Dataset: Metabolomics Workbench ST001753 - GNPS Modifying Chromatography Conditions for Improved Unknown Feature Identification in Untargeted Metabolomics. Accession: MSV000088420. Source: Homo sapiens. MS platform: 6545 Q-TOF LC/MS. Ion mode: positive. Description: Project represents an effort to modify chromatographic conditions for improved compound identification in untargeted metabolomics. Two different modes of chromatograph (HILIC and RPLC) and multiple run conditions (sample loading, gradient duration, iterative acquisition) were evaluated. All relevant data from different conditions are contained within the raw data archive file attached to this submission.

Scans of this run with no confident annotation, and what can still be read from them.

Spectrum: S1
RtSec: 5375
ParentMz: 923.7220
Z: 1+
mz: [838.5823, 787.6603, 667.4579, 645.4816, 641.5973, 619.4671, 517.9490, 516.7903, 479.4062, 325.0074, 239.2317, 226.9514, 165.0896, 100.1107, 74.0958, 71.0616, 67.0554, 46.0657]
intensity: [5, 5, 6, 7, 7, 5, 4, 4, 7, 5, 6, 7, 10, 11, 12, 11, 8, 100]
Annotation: Fragments with one fitting formula: 74.0958 C4H12N+, 46.0657 C2H8N+.

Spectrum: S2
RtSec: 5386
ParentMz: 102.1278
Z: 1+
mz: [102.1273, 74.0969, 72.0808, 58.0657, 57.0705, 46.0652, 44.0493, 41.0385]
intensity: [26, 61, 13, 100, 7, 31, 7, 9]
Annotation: Neutral losses: C2H4 to 74.0969, C4H8 to 46.0652. Assigned ions: 74.0969 C4H12N+, 58.0657 C3H8N+, 46.0652 C2H8N+. Tentatively Triethylamine, CCN(CC)CC or a related isomer (C6H15N, [M+H]+).
Possible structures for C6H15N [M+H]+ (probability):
Triethylamine, CCN(CC)CC (0.47)
none of these (0.53)

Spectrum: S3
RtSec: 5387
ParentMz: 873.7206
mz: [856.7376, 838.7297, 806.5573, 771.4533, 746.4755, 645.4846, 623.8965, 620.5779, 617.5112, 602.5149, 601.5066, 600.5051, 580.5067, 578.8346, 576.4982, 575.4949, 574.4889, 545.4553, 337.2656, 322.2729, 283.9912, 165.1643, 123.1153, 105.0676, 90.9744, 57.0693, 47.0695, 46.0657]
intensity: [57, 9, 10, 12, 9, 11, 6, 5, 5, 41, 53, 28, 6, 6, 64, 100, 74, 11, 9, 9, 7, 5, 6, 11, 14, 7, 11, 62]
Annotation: Fragments with one fitting formula: 57.0693 C4H9+, 46.0657 C2H8N+.

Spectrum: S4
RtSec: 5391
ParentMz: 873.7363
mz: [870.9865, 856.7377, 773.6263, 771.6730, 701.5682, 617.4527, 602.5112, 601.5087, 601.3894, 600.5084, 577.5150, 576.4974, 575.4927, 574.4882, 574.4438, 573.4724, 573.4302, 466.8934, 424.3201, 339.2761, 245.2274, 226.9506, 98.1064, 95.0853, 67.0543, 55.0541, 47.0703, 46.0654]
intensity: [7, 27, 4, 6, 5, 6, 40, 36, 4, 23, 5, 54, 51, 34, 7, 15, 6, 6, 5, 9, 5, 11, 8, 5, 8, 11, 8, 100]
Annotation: Fragments with one fitting formula: 95.0853 C7H11+, 67.0543 C5H7+, 55.0541 C4H7+, 46.0654 C2H8N+.

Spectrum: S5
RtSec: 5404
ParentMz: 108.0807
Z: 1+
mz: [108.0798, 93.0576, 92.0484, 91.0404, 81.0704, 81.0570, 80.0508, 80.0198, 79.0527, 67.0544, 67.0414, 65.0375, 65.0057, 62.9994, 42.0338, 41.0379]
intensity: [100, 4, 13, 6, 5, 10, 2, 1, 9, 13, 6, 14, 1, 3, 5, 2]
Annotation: Neutral losses: HCN to 81.0704. Ion formula probably C7H10N+. The call may need more than this one scan.

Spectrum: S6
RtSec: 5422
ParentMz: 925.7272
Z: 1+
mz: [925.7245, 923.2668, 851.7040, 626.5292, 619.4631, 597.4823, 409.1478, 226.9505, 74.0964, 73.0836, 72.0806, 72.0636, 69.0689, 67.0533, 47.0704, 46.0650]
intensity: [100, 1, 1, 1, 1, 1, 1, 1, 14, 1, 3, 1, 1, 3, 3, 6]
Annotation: Fragments with one fitting formula: 74.0964 C4H12N+, 72.0806 C4H10N+, 46.0650 C2H8N+.

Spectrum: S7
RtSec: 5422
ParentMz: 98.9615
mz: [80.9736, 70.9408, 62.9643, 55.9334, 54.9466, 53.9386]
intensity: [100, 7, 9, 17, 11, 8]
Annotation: Reads as inorganic or metal-containing ion.

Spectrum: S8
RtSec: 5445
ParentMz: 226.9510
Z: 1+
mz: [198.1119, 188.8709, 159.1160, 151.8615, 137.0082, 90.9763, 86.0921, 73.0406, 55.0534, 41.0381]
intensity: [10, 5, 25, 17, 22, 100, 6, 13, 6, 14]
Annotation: Not annotated.

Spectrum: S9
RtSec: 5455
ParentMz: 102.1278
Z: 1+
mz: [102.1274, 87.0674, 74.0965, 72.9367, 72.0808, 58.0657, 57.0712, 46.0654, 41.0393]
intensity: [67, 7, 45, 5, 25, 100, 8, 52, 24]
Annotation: Neutral losses: C2H4 to 74.0965, C4H8 to 46.0654. Fragments: 58.0657 C3H8N+, 46.0654 C2H8N+. Tentatively Triethylamine, CCN(CC)CC or a related isomer (C6H15N, [M+H]+). Class: Organonitrogen compounds.
Possible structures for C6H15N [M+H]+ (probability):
Triethylamine, CCN(CC)CC (0.48)
none of these (0.52)

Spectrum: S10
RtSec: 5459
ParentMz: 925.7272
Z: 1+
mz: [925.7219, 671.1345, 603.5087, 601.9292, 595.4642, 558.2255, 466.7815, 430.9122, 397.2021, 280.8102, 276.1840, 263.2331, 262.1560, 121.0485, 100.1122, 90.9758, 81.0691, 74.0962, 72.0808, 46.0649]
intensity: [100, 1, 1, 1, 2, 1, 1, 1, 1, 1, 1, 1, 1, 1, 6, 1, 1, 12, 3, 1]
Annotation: The ion is C59H98NaO6+. This ion alone may not settle the call.

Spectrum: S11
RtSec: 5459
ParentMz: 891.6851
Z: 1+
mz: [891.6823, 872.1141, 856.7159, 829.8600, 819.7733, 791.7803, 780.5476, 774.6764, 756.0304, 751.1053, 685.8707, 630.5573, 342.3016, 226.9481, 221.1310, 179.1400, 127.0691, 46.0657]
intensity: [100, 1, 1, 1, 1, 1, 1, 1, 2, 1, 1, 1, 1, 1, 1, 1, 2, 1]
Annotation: The ion is C55H96KO6+. This ion alone may not settle the call.

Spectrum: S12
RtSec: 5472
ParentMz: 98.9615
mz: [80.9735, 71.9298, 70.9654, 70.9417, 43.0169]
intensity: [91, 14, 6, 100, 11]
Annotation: Reads as inorganic or metal-containing ion.

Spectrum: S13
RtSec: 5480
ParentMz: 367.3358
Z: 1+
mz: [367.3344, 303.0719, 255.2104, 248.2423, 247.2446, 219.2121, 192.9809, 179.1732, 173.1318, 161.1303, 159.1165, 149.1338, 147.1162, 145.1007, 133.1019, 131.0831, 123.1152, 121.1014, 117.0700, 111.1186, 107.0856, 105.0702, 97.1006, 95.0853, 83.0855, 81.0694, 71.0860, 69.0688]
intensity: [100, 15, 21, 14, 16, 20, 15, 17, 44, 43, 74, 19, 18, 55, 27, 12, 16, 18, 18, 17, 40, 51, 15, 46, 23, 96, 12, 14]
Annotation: Tentatively cholest-5-ene-3beta,24-diol, CC(C)C(O)CCC(C)C1CCC2C3CC=C4CC(O)CCC4(C)C3CCC12C or a related isomer (C27H46O2, [M+H-2H2O]+). Class: Steroids and steroid derivatives.
Possible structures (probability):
22R-hydroxycholesterol (LMST01010086), CC(C)CCC(O)C(C)C1CCC2C3CC=C4CC(O)CCC4(C)C3CCC12C as [M+H-2H2O]+ (0.28)
cholest-5-ene-3beta,24-diol, CC(C)C(O)CCC(C)C1CCC2C3CC=C4CC(O)CCC4(C)C3CCC12C as [M+H-2H2O]+ (0.15)
4beta-hydroxy-cholesterol (LMST01010014), CC(C)CCCC(C)C1CCC2C3CC=C4C(O)C(O)CCC4(C)C3CCC12C as [M+H-2H2O]+ (0.11)
25-Hydroxycholesterol, CC(CCCC(C)(C)O)C1CCC2C3CC=C4CC(O)CCC4(C)C3CCC12C as [M+H-2H2O]+ (0.07)
CC(C)CCCC(C)C1CCC2C3C=CC4=CC=CCC4(C)C3CCC12C as [M+H]+ (0.06)
none of these (0.33)

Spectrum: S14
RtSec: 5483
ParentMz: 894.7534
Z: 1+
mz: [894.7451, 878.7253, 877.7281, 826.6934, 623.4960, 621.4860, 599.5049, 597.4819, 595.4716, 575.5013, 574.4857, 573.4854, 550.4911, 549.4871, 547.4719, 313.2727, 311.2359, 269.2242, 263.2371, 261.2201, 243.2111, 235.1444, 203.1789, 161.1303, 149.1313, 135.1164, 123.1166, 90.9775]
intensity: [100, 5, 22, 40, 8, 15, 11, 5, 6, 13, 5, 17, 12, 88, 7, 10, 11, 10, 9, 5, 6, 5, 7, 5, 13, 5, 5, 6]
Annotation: Neutral losses: NH3 to 877.7281. Fragments with one fitting formula: 135.1164 C10H15+, 123.1166 C9H15+. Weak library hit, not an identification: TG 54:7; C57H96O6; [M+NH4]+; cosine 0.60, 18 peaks. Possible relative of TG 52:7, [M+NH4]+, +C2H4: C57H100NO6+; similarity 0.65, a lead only.

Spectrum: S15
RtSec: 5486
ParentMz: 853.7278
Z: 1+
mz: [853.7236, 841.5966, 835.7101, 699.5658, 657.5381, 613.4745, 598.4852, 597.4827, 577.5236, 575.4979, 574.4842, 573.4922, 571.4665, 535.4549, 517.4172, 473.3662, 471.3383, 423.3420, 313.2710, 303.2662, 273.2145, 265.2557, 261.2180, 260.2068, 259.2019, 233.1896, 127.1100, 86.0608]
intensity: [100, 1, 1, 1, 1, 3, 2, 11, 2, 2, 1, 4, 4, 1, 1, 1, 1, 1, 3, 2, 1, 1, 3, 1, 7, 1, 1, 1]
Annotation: Fragments: 303.2662 C21H35O+, 233.1896 C16H25O+. Ion formula probably C55H97O6+.
